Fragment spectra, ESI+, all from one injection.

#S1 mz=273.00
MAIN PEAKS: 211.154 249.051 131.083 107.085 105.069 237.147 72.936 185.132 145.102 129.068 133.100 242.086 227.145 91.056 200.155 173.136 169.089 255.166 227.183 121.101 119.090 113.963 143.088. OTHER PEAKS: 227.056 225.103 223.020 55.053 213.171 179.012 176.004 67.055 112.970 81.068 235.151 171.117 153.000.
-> No confident formula. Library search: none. Eluted at 11.4 min.

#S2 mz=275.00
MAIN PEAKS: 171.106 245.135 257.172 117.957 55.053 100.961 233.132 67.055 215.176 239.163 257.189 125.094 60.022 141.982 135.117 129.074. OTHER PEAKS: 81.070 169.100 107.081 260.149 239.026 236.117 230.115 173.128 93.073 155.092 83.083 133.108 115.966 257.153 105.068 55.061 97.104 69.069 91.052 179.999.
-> No confident formula. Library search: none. Eluted at 11.4 min.

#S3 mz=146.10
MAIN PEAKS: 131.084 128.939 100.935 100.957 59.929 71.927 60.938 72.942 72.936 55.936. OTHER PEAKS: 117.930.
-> Likely inorganic or metal-containing ion. This scan alone may not settle the call. Eluted at 11.4 min.

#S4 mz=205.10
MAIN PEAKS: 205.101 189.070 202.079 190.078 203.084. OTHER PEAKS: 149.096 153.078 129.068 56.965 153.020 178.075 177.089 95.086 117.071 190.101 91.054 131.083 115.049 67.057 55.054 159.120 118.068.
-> Likely inorganic or metal-containing ion. This scan alone may not settle the call. Eluted at 11.4 min.

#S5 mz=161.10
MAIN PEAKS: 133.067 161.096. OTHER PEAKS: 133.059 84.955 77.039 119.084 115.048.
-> Likely inorganic or metal-containing ion. This scan alone may not settle the call. Eluted at 11.4 min.

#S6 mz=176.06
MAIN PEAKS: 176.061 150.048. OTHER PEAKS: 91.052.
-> Likely inorganic or metal-containing ion. This scan alone may not settle the call. Eluted at 11.4 min.

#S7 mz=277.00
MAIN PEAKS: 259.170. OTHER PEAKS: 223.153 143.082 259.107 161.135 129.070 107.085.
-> Likely inorganic or metal-containing ion. This scan alone may not settle the call. Eluted at 11.4 min.

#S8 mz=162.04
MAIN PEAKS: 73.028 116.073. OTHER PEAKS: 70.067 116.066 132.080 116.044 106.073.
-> Low-mass fragments fit 73.028 C3H5O2+. No confident formula. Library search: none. Eluted at 11.4 min.

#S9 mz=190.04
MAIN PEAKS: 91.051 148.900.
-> Likely inorganic or metal-containing ion. This scan alone may not settle the call. Eluted at 11.4 min.

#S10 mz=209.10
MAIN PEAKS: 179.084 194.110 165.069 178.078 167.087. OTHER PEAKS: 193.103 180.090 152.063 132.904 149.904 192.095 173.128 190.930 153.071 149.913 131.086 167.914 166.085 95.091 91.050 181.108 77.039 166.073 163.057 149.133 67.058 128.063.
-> Likely inorganic or metal-containing ion. This scan alone may not settle the call. Eluted at 11.4 min.

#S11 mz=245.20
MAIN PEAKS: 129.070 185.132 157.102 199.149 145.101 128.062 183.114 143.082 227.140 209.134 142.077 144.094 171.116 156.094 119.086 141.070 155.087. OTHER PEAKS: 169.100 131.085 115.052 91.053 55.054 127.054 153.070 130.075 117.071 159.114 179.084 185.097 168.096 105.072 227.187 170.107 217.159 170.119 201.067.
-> Likely inorganic or metal-containing ion. This scan alone may not settle the call. Eluted at 11.4 min.

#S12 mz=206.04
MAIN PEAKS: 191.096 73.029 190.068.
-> Likely inorganic or metal-containing ion. This scan alone may not settle the call. Eluted at 11.4 min.

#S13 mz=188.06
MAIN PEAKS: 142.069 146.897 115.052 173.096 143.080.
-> Likely inorganic or metal-containing ion. This scan alone may not settle the call. Eluted at 11.4 min.

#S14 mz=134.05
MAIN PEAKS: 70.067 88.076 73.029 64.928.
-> Likely inorganic or metal-containing ion. This scan alone may not settle the call. Eluted at 11.5 min.

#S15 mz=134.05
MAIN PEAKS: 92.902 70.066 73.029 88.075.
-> Likely inorganic or metal-containing ion. This scan alone may not settle the call. Eluted at 11.4 min.

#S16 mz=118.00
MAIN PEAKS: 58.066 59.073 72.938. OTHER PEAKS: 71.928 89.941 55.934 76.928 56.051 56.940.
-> Likely inorganic or metal-containing ion. This scan alone may not settle the call. Eluted at 11.4 min.

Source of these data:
Source: Mus musculus
Mass spectrometer: ABI Sciex 5600 TripleTOF
Material: serum
Treatment: none (chow diet)
Genotype: Ahr knockout (Ahr-/-)
Sample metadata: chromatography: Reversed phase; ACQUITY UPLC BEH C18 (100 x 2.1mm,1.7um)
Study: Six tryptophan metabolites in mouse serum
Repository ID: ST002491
